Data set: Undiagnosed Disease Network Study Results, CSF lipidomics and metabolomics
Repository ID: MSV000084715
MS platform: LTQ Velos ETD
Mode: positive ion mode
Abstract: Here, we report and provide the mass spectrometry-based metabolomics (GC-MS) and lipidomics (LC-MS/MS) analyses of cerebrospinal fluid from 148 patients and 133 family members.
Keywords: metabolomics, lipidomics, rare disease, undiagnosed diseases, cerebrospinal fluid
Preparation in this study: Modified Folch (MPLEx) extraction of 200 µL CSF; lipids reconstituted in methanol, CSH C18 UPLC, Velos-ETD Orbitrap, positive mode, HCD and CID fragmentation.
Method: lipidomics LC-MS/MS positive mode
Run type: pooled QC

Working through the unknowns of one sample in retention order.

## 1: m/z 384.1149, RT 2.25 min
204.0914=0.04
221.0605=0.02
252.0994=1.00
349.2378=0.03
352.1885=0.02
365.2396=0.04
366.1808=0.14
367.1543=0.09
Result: Likely S-N6-succinyladenosine, O=C(O)CC(Nc1ncnc2c1ncn2C1OC(CO)C(O)C1O)C(=O)O (C14H17N5O8, [M+H]+). This scan alone may not settle the call.
Chance of each structure for C14H17N5O8 [M+H]+: S-N6-succinyladenosine, O=C(O)CC(Nc1ncnc2c1ncn2C1OC(CO)C(O)C1O)C(=O)O: 77% | none of these: 23%

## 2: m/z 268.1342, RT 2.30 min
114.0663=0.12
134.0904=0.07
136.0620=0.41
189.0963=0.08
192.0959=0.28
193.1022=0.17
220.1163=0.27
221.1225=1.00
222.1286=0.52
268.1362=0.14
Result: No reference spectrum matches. No formula scored well. Mass differences fit CH2O2 to 222.1286, C2H5NO2 to 193.1022. Small ions: 136.0620 C5H6N5+.

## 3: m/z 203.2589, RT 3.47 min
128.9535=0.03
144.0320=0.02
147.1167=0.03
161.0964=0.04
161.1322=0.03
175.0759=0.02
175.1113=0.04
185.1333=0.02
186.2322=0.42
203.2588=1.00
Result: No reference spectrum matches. No formula scored well. Mass differences fit NH3 to 186.2322.

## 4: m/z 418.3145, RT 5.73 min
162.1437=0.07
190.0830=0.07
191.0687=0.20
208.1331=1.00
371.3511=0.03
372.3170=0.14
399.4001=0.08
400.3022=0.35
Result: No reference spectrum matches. No formula scored well.

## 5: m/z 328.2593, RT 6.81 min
104.0705=0.11 (C4H10NO2+)
128.0820=0.06 (C5H10N3O+)
146.0926=1.00 (C5H12N3O2+)
200.2011=0.03
328.2592=0.60 (C17H34N3O3+ precursor)
Result: C17H34N3O3+; most likely C17H33N3O3 as [M+H]+. No structure assigned.
Chance of each structure for C17H33N3O3 [M+H]+: CCCCCCCCCCCC(=O)NC(=N)N(C)CC(=O)OC (in silico): 15% | none of these: 85%

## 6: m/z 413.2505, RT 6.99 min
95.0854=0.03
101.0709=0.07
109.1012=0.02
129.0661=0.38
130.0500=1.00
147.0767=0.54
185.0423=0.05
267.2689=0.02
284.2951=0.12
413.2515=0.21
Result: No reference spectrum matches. No formula scored well. Small ions: 147.0767 C5H11N2O3+, 130.0500 C5H8NO3+, 129.0661 C5H9N2O2+, 101.0709 C4H9N2O+.

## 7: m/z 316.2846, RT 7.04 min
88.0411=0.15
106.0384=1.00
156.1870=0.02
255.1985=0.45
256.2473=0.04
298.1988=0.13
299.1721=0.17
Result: Tentative composition C18H38NO3+. Some main peaks are unassigned, so the spectrum may be mixed.

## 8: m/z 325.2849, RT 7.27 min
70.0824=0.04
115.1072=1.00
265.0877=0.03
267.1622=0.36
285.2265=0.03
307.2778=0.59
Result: Tentative composition C19H37N2O2+. Some main peaks are unassigned, so the spectrum may be mixed.

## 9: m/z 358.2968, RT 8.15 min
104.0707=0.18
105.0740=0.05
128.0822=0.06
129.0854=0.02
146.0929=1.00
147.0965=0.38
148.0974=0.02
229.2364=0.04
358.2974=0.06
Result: Tentative composition C19H38N3O3+. The selected precursor is its M+2 isotope peak.

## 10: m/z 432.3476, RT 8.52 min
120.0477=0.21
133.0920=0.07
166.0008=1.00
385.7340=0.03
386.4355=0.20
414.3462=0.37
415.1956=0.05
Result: Tentative composition C27H46NO3+. This scan alone may not settle the call. Some main peaks are unassigned, so the spectrum may be mixed.

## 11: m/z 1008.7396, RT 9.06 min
97.1009=0.09 (C7H13+)
111.1170=0.05 (C8H15+)
117.0910=0.17 (C6H13O2+)
131.0703=0.09 (C6H11O3+)
133.0860=1.00 (C6H13O3+)
161.1174=0.03
175.0966=0.06 (C8H15O4+)
177.1122=0.31 (C8H17O4+)
221.1390=0.05 (C10H21O5+)
313.3120=0.03
Result: [M+NH4]+ of C50H102O18; a weak lead is CCCCCCCCCCCCCCCCOCCOCCOCCOCCOCCOCCOCCOCCOCCOCCOCCOCCOCCOCCOCCOCCOCCO or something close to it.
Chance of each structure for C50H102O18 [M+NH4]+: CCCCCCCCCCCCCCCCOCCOCCOCCOCCOCCOCCOCCOCCOCCOCCOCCOCCOCCOCCOCCOCCOCCO: 52% | none of these: 48%

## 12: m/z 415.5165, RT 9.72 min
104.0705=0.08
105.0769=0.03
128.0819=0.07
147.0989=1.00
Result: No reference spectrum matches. No formula scored well. Small ions: 128.0819 C5H10N3O+, 104.0705 C4H10NO2+.

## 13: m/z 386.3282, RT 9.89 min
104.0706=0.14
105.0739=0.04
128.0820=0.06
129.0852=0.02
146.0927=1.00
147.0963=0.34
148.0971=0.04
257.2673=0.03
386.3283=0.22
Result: Tentative composition C21H42N3O3+. The selected precursor is its M+2 isotope peak.

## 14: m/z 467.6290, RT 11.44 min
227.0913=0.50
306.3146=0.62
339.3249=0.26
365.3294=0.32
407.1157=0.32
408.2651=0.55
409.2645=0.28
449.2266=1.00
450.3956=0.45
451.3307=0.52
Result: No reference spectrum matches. No formula scored well.

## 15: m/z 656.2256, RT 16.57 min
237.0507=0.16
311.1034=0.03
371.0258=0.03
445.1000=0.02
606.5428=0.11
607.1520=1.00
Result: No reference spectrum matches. No formula scored well.
